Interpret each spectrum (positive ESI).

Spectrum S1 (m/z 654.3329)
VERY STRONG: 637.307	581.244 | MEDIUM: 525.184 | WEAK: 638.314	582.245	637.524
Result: Tentative composition C33H54NO8P2+. The call may need more than this one scan. Observed at 2.6 min.

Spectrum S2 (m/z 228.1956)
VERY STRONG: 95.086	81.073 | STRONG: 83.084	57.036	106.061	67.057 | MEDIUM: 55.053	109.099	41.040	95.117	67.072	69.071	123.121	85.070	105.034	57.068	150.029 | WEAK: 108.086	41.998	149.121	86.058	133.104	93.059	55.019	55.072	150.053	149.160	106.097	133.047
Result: Tentative composition C13H26NO2+. Some main peaks are unassigned, so the spectrum may be mixed. Observed at 2.9 min.

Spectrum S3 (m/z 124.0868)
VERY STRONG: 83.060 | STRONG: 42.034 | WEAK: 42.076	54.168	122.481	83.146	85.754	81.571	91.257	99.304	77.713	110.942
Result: The ion is C6H10N3+. (p = 0.97). Observed at 3.0 min.
Peaks: 83.060 = C4H7N2+ (C2H3N lost); 42.034 = C2H4N+ (C4H6N2 lost)

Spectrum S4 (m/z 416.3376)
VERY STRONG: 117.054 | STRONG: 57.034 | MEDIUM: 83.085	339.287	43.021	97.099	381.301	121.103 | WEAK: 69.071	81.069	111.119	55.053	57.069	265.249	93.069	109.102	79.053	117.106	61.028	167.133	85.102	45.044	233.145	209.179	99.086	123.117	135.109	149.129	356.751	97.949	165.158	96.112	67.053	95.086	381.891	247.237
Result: By mass alone: 117.054 C5H9O3+, 109.102 C8H13+, 83.085 C6H11+, 61.028 C2H5O2+. No confident formula. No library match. Observed at 3.2 min.

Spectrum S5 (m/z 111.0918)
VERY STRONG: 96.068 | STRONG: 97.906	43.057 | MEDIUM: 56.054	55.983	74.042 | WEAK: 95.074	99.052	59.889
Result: Tentative composition C6H11N2+. Some main peaks are unassigned, so the spectrum may be mixed. Observed at 2.7 min.

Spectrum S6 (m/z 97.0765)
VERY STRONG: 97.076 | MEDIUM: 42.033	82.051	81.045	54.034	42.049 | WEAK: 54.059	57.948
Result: Ion C5H9N2+, likely [M+H]+ of C5H8N2; structure open. Observed at 3.1 min.

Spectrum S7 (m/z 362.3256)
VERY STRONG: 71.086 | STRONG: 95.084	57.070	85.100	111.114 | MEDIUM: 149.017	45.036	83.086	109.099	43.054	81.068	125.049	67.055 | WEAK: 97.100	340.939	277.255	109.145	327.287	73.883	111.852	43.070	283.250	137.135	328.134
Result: By mass alone: 97.100 C7H13+, 71.086 C5H11+, 57.070 C4H9+, 43.054 C3H7+. No confident formula. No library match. Observed at 3.1 min.

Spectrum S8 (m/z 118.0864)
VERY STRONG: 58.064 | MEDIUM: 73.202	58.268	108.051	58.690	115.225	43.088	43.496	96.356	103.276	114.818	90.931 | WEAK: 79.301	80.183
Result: The ion is C5H12NO2+. Some main peaks are unassigned, so the spectrum may be mixed. Observed at 3.1 min.

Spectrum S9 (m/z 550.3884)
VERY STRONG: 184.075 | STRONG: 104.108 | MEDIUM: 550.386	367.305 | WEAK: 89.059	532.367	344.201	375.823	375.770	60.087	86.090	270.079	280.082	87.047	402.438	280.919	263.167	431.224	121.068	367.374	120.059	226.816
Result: Ion C28H57NO7P+, likely [M+H]+ of C28H56NO7P; structure open. Likely class: Glycerophospholipids. This scan alone may not settle the call. (p = 0.86). Observed at 2.5 min.
Peaks: 550.386 = C28H57NO7P+ (precursor); 184.075 = C12H10NO+

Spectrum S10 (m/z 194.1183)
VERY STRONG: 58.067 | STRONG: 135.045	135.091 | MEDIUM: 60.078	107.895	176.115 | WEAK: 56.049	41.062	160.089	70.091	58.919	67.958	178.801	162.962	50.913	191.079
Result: Tentative composition C11H16NO2+. Observed at 2.6 min.

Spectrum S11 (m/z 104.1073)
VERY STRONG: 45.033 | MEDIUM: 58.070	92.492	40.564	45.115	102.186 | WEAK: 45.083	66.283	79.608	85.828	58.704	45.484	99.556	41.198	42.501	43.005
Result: The ion is C5H14NO+. (p = 0.92). Observed at 2.5 min.
Peaks: 45.033 = C2H5O+ (C3H9N lost)

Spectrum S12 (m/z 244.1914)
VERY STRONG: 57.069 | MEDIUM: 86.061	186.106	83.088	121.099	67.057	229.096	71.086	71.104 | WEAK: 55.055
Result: The ion is C13H26NO3+. Observed at 3.0 min.

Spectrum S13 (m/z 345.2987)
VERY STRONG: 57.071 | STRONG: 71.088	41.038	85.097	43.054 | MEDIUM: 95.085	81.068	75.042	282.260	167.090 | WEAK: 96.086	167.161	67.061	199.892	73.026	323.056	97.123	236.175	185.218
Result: Tentative composition C20H41O4+. This scan alone may not settle the call. Observed at 3.1 min.

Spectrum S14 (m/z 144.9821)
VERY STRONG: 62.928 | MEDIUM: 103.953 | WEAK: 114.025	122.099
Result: Tentative composition C2H7ClO3P+. Some main peaks are unassigned, so the spectrum may be mixed. Observed at 3.0 min.

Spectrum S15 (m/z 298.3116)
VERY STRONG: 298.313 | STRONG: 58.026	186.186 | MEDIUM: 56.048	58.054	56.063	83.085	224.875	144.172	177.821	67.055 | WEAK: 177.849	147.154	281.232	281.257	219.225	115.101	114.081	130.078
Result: By mass alone: 83.085 C6H11+, 67.055 C5H7+. No confident formula. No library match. Observed at 3.2 min.

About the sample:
Sample origin: Arabidopsis thaliana
Study design: Arabidopsis lines carrying introduced genes (lines 111 and 133) are compared with wild-type control plants by untargeted metabolomics and lipidomics.
Method: Q-TOF positive MS/MS
Genotype: transgenic line 133 (introduced gene)
Data set: Metabolomics Workbench ST000320 - GNPS - Single treatment gene impact on Arabidopsis metabolites
